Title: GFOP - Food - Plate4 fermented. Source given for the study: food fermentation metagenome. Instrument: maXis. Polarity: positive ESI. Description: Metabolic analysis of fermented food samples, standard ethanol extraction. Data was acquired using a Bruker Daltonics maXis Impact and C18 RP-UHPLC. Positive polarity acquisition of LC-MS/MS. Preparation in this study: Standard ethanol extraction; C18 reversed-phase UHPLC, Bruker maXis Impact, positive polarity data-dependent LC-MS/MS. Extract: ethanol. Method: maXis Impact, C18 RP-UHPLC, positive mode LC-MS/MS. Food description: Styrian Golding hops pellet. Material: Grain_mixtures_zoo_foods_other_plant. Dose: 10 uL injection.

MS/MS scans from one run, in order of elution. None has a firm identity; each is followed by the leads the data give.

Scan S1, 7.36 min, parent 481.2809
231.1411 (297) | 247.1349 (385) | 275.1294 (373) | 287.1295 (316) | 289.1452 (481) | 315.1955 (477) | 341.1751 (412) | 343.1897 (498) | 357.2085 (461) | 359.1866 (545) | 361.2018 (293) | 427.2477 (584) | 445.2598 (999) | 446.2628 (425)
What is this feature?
The ion is C26H41O8+. This ion alone may not settle the call.

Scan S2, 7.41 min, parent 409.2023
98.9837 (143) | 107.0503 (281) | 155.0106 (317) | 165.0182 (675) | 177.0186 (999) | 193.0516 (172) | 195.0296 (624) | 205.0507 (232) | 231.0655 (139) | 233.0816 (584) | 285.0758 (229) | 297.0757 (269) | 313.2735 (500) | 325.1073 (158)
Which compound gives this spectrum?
Tentatively 6,8-Diprenylnaringenin, CC(C)=CCc1c(O)c(CC=C(C)C)c2c(c1O)C(=O)CC(c1ccc(O)cc1)O2 or a related isomer (C25H28O5, [M+H]+). Class: Flavonoids.
Peak assignments: 107.0503 C7H7O+; 165.0182 C8H5O4+; 177.0186 C9H5O4+; 195.0296 C9H7O5+; 205.0507 C11H9O4+; 231.0655 C13H11O4+; 233.0816 C13H13O4+; 285.0758 C16H13O5+; 297.0757 C17H13O5+; 325.1073 C19H17O5+
Chance of each structure for C25H28O5 [M+H]+: 6,8-Diprenylnaringenin, CC(C)=CCc1c(O)c(CC=C(C)C)c2c(c1O)C(=O)CC(c1ccc(O)cc1)O2: 41%; CC(C)=CCc1c(O)c(CC=C(C)C)c2c(c1O)C(=O)C(c1ccc(O)cc1)CO2: 7%; none of these: 52%

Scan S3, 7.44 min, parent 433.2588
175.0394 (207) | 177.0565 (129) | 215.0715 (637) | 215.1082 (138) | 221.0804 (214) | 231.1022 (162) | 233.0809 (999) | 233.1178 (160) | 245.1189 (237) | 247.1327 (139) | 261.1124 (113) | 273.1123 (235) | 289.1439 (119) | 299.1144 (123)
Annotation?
Ion C25H37O6+, likely [M+H]+ of C25H36O6; structure open.
Peak assignments: 175.0394 C10H7O3+; 177.0565 C10H9O3+; 215.0715 C13H11O3+; 215.1082 C14H15O2+; 231.1022 C14H15O3+; 233.0809 C13H13O4+; 233.1178 C14H17O3+; 245.1189 C15H17O3+; 261.1124 C15H17O4+; 273.1123 C16H17O4+; 289.1439 C17H21O4+

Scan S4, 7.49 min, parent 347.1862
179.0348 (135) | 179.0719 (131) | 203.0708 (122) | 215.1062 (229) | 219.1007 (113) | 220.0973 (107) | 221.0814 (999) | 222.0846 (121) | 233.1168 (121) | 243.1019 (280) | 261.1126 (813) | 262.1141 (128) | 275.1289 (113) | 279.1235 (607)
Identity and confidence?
Ion C20H27O5+, likely [M+H]+ of C20H26O5; structure open.
Peak assignments: 179.0348 C9H7O4+; 179.0719 C10H11O3+; 203.0708 C12H11O3+; 221.0814 C12H13O4+; 243.1019 C15H15O3+; 261.1126 C15H17O4+; 275.1289 C16H19O4+; 279.1235 C15H19O5+

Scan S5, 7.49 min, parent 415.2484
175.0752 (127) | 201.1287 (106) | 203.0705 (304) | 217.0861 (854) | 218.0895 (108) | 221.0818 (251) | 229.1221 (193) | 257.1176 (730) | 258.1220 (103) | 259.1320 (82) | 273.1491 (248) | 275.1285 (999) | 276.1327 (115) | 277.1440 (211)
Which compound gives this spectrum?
Tentative composition C25H35O5+.
Peak assignments: 175.0752 C11H11O2+; 201.1287 C14H17O+; 203.0705 C12H11O3+; 217.0861 C13H13O3+; 221.0818 C12H13O4+; 257.1176 C16H17O3+; 273.1491 C17H21O3+; 275.1285 C16H19O4+; 277.1440 C16H21O4+

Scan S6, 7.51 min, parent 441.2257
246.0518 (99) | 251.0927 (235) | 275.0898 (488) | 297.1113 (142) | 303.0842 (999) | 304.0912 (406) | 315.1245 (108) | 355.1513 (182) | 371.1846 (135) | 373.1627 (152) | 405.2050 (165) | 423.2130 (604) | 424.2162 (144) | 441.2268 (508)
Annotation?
Tentative composition C24H34NaO6+.
Peak assignments: 251.0927 C13H15O5+; 275.0898 C13H16NaO5+; 297.1113 C16H18NaO4+; 303.0842 C14H16NaO6+; 315.1245 C18H19O5+; 371.1846 C20H28NaO5+; 373.1627 C19H26NaO6+; 441.2268 C24H34NaO6+ (precursor)

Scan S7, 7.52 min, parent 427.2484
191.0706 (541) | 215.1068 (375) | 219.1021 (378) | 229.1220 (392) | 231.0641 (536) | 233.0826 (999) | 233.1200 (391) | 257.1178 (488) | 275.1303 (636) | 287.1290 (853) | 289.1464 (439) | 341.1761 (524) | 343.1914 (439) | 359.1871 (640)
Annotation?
Tentative composition C26H35O5+.
Peak assignments: 191.0706 C11H11O3+; 215.1068 C14H15O2+; 219.1021 C13H15O3+; 233.0826 C13H13O4+; 257.1178 C16H17O3+; 275.1303 C16H19O4+; 287.1290 C17H19O4+; 289.1464 C17H21O4+; 341.1761 C21H25O4+; 343.1914 C21H27O4+; 359.1871 C21H27O5+

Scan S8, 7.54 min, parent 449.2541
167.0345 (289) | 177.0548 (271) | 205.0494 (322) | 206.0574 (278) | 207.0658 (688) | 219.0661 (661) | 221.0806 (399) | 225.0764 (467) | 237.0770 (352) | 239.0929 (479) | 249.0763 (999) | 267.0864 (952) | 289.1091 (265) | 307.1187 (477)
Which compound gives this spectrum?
Ion C25H37O7+, likely [M+H]+ of C25H36O7; structure open.
Peak assignments: 167.0345 C8H7O4+; 177.0548 C10H9O3+; 206.0574 C11H10O4+•; 207.0658 C11H11O4+; 219.0661 C12H11O4+; 225.0764 C11H13O5+; 237.0770 C12H13O5+; 239.0929 C12H15O5+; 249.0763 C13H13O5+; 267.0864 C13H15O6+; 289.1091 C16H17O5+; 307.1187 C16H19O6+
Chance of each structure for C25H36O7 [M+H]+: Verruculide B3, CC(=CCc1c(O)cc(O)c2c1CC(C)OC2=O)CCC(O)C1(C)CCC(C(C)(C)O)O1: 15%; none of these: 85%

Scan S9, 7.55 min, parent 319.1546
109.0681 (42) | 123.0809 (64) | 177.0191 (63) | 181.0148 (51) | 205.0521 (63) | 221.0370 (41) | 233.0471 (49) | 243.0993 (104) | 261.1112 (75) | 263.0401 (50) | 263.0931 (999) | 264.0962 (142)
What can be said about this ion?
Tentative composition C18H23O5+.
Peak assignments: 123.0809 C8H11O+; 177.0191 C9H5O4+; 181.0148 C8H5O5+; 263.0931 C14H15O5+

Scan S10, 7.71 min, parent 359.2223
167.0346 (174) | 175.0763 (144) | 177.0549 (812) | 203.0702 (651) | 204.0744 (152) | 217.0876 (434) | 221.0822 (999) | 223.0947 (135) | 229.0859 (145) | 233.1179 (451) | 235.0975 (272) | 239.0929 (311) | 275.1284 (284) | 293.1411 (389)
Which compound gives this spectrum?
Ion C22H31O4+, likely [M+H]+ of C22H30O4; structure open.
Peak assignments: 167.0346 C8H7O4+; 175.0763 C11H11O2+; 177.0549 C10H9O3+; 203.0702 C12H11O3+; 217.0876 C13H13O3+; 221.0822 C12H13O4+; 229.0859 C14H13O3+; 233.1179 C14H17O3+; 235.0975 C13H15O4+; 275.1284 C16H19O4+

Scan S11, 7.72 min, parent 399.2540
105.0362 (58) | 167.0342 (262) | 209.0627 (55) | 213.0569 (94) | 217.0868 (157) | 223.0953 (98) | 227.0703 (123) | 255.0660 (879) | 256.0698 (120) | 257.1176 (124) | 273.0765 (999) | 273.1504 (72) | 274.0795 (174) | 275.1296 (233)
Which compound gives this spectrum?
Tentative composition C25H35O4+. Much of the strong signal is not assigned to this ion.

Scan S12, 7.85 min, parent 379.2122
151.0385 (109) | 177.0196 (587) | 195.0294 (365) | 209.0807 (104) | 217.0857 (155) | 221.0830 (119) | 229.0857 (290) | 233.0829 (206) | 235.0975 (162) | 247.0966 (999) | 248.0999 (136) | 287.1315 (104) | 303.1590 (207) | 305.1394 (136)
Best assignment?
Ion C21H31O6+, likely [M+H]+ of C21H30O6; structure open.
Peak assignments: 177.0196 C9H5O4+; 195.0294 C9H7O5+; 221.0830 C12H13O4+; 233.0829 C13H13O4+; 235.0975 C13H15O4+; 247.0966 C14H15O4+; 303.1590 C18H23O4+; 305.1394 C17H21O5+

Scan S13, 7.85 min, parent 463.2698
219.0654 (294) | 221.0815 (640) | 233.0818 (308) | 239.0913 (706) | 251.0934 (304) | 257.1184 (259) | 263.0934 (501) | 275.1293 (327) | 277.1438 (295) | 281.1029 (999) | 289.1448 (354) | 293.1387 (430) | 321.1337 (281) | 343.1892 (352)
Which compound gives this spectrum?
Tentative composition C26H39O7+.
Peak assignments: 219.0654 C12H11O4+; 221.0815 C12H13O4+; 233.0818 C13H13O4+; 239.0913 C12H15O5+; 251.0934 C13H15O5+; 257.1184 C16H17O3+; 263.0934 C14H15O5+; 275.1293 C16H19O4+; 277.1438 C16H21O4+; 281.1029 C14H17O6+; 289.1448 C17H21O4+; 293.1387 C16H21O5+; 321.1337 C17H21O6+

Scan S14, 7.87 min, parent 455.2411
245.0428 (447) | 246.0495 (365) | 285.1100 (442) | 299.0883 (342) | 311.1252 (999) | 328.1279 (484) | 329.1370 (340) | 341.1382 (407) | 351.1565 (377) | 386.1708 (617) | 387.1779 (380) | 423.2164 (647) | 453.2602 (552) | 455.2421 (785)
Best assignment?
Tentative composition C25H36NaO6+.
Peak assignments: 245.0428 C11H10NaO5+; 285.1100 C15H18NaO4+; 329.1370 C17H22NaO5+; 341.1382 C18H22NaO5+; 386.1708 C20H27NaO6+•; 387.1779 C20H28NaO6+; 423.2164 C24H32NaO5+; 455.2421 C25H36NaO6+ (precursor)

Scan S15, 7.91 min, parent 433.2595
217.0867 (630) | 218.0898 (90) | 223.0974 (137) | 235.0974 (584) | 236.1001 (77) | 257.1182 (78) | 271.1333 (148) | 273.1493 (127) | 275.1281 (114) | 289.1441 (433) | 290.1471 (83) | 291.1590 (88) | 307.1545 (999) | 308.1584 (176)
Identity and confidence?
Ion C25H37O6+, likely [M+H]+ of C25H36O6; structure open.
Peak assignments: 217.0867 C13H13O3+; 223.0974 C12H15O4+; 235.0974 C13H15O4+; 257.1182 C16H17O3+; 271.1333 C17H19O3+; 273.1493 C17H21O3+; 275.1281 C16H19O4+; 289.1441 C17H21O4+; 291.1590 C17H23O4+; 307.1545 C17H23O5+

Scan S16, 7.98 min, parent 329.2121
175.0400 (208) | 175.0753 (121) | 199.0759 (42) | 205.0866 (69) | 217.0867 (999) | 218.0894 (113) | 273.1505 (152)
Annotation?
Ion C21H29O3+, likely [M+H]+ of C21H28O3; structure open.
Peak assignments: 175.0400 C10H7O3+; 175.0753 C11H11O2+; 199.0759 C13H11O2+; 205.0866 C12H13O3+; 217.0867 C13H13O3+; 273.1505 C17H21O3+

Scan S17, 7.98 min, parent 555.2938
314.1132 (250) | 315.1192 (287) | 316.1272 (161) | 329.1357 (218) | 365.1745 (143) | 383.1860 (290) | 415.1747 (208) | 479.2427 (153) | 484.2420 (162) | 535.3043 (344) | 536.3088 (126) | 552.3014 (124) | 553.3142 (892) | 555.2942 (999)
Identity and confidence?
Tentative composition C30H44NaO8+.

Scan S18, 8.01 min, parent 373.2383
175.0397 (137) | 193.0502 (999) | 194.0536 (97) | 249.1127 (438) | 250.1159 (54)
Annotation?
Ion C23H33O4+, likely [M+H]+ of C23H32O4; structure open.
Peak assignments: 175.0397 C10H7O3+; 193.0502 C10H9O4+; 249.1127 C14H17O4+
Chance of each structure for C23H32O4 [M+H]+: CC(C)=CCCC(C)=CCc1c(O)c(CC=C(C)C)c(C)c(C(=O)O)c1O: 10%; CC(=O)c1c(O)c(CC=C(C)C)c(O)c(CC=C(C)CCC=C(C)C)c1O (in silico): 6%; CC(=O)C1=C(O)C(CC=C(C)C)=C(O)C(CC=C(C)C)(CC=C(C)C)C1=O: 4%; none of these: 80%

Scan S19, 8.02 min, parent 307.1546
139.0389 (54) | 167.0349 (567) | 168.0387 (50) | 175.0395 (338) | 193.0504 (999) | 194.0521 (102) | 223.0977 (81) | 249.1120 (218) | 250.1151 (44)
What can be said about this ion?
Ion C17H23O5+, likely [M+H]+ of C17H22O5; structure open.
Peak assignments: 139.0389 C7H7O3+; 167.0349 C8H7O4+; 175.0395 C10H7O3+; 193.0504 C10H9O4+; 223.0977 C12H15O4+; 249.1120 C14H17O4+

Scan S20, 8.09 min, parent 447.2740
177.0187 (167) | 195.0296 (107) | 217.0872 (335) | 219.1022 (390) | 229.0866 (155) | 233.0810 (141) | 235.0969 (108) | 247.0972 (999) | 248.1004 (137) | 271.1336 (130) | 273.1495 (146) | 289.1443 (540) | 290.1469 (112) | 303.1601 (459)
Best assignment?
Ion C26H39O6+, likely [M+H]+ of C26H38O6; structure open.
Peak assignments: 177.0187 C9H5O4+; 195.0296 C9H7O5+; 217.0872 C13H13O3+; 219.1022 C13H15O3+; 229.0866 C14H13O3+; 233.0810 C13H13O4+; 235.0969 C13H15O4+; 247.0972 C14H15O4+; 271.1336 C17H19O3+; 273.1495 C17H21O3+; 289.1443 C17H21O4+; 303.1601 C18H23O4+

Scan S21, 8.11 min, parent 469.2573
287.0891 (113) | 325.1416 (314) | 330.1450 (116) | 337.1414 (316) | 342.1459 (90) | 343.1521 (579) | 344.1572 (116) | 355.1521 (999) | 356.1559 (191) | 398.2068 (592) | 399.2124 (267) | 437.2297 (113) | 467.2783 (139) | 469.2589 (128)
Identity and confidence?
Ion C26H38NaO6+, likely [M+Na]+ of C26H38O6; structure open.
Peak assignments: 287.0891 C14H16NaO5+; 325.1416 C18H22NaO4+; 330.1450 C17H23NaO5+•; 337.1414 C19H22NaO4+; 343.1521 C18H24NaO5+; 355.1521 C19H24NaO5+; 398.2068 C22H31NaO5+•; 437.2297 C25H34NaO5+; 469.2589 C26H38NaO6+ (precursor)

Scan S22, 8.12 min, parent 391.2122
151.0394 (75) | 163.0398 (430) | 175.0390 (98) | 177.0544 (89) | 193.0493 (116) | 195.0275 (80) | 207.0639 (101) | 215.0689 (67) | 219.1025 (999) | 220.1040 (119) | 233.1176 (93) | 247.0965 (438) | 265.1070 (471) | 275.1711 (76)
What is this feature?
Ion C22H31O6+, likely [M+H]+ of C22H30O6; structure open.
Peak assignments: 151.0394 C8H7O3+; 163.0398 C9H7O3+; 175.0390 C10H7O3+; 219.1025 C13H15O3+; 233.1176 C14H17O3+; 247.0965 C14H15O4+; 265.1070 C14H17O5+

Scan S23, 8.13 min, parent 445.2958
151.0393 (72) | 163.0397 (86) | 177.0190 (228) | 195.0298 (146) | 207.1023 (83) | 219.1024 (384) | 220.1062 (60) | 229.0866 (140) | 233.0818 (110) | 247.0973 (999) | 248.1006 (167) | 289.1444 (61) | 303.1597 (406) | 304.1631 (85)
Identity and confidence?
Ranked ion formulas (unconfirmed): C27H41O5+ 0.85. Under C27H41O5+: peaks explained: 303.1597 C18H23O4+, 289.1444 C17H21O4+, 247.0973 C14H15O4+, 233.0818 C13H13O4+, 229.0866 C14H13O3+, 219.1024 C13H15O3+, 207.1023 C12H15O3+, 195.0298 C9H7O5+, 177.0190 C9H5O4+, 163.0397 C9H7O3+, 151.0393 C8H7O3+.

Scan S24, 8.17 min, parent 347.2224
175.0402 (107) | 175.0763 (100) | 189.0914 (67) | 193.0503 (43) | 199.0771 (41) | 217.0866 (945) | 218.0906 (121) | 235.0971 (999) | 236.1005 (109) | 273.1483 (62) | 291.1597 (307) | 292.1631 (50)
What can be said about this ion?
Tentatively Deoxyhumulone, CC(C)=CCc1c(O)c(CC=C(C)C)c(O)c(C(=O)CC(C)C)c1O or a related isomer (C21H30O4, [M+H]+).
Peak assignments: 175.0402 C10H7O3+; 175.0763 C11H11O2+; 189.0914 C12H13O2+; 193.0503 C10H9O4+; 217.0866 C13H13O3+; 235.0971 C13H15O4+; 291.1597 C17H23O4+
Chance of each structure for C21H30O4 [M+H]+: Deoxyhumulone, CC(C)=CCc1c(O)c(CC=C(C)C)c(O)c(C(=O)CC(C)C)c1O: 26%; deoxyadlupulone, CCC(C)C(=O)c1c(O)c(CC=C(C)C)c(O)c(CC=C(C)C)c1O: 13%; none of these: 61%

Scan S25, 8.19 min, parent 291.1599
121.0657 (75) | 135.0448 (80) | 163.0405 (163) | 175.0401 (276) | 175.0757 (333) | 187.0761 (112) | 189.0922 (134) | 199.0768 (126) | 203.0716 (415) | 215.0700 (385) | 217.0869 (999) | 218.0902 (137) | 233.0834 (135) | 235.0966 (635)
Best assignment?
Ion C17H23O4+, likely [M+H]+ of C17H22O4; structure open.
Peak assignments: 121.0657 C8H9O+; 135.0448 C8H7O2+; 163.0405 C9H7O3+; 175.0401 C10H7O3+; 175.0757 C11H11O2+; 187.0761 C12H11O2+; 189.0922 C12H13O2+; 203.0716 C12H11O3+; 217.0869 C13H13O3+; 235.0966 C13H15O4+

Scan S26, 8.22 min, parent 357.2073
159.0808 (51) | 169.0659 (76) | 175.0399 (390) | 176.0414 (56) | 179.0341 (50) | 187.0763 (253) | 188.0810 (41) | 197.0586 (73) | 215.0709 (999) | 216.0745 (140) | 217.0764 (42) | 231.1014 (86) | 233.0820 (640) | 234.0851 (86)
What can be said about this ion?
Ion C22H29O4+, likely [M+H]+ of C22H28O4; structure open.
Peak assignments: 159.0808 C11H11O+; 169.0659 C12H9O+; 175.0399 C10H7O3+; 179.0341 C9H7O4+; 187.0763 C12H11O2+; 215.0709 C13H11O3+; 233.0820 C13H13O4+
Chance of each structure for C22H28O4 [M+H]+: C#CCCCc1cc(O)c(CC=C(C)CCC=C(C)C)c(O)c1C(=O)O: 18%; none of these: 82%

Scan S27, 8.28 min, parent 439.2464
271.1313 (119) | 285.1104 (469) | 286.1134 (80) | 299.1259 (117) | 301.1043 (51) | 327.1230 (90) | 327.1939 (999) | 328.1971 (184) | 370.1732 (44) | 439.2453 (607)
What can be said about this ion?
Ion C25H36NaO5+, likely [M+Na]+ of C25H36O5; structure open. This ion alone may not settle the call.
Peak assignments: 271.1313 C15H20NaO3+; 285.1104 C15H18NaO4+; 299.1259 C16H20NaO4+; 327.1230 C17H20NaO5+; 327.1939 C19H28NaO3+; 439.2453 C25H36NaO5+ (precursor)

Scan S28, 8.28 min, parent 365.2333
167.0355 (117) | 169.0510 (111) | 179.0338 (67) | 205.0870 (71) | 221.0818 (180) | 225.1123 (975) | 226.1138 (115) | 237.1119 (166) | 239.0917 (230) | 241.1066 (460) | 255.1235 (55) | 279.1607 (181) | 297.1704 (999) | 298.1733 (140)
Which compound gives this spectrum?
Ion C21H33O5+, likely [M+H]+ of C21H32O5; structure open.
Peak assignments: 167.0355 C8H7O4+; 169.0510 C8H9O4+; 179.0338 C9H7O4+; 205.0870 C12H13O3+; 221.0818 C12H13O4+; 225.1123 C12H17O4+; 239.0917 C12H15O5+; 255.1235 C13H19O5+; 279.1607 C16H23O4+; 297.1704 C16H25O5+
Chance of each structure for C21H32O5 [M+H]+: CCC(C)C(=O)C1C(=O)C(CCC(C)C)C(=O)C(O)(CC=C(C)C)C1=O: 16%; CC(C)=CCC1(O)C(=O)C(C(=O)CC(C)C)=C(O)C(CCC(C)C)=C1O (in silico): 3%; none of these: 81%

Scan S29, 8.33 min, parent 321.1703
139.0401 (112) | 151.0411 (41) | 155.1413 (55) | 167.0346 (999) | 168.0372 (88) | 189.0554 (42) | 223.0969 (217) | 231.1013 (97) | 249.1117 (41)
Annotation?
Ion C18H25O5+, likely [M+H]+ of C18H24O5; structure open.
Peak assignments: 139.0401 C7H7O3+; 167.0346 C8H7O4+; 189.0554 C11H9O3+; 223.0969 C12H15O4+
